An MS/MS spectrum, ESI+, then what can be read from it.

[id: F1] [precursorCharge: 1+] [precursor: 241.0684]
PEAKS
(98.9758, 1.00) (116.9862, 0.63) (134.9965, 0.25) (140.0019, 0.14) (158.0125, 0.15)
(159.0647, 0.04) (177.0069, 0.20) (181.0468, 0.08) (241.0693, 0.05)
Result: Ion formula probably C9H14NaO6+. The call may need more than this one scan. Much of the strong signal is not assigned to this ion. It comes off at 326 s.

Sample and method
Source: Mus musculus
MS platform: Q Exactive
Run details: material: feces; method: C18 reverse phase, positive ESI, Q Exactive; time: day 19; health: healthy; extract: methanol-water (4:1); treatment: iron-enriched diet (0.6% Fe)
Study: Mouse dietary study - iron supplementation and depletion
Keywords: Dietary study, iron, metals
Repository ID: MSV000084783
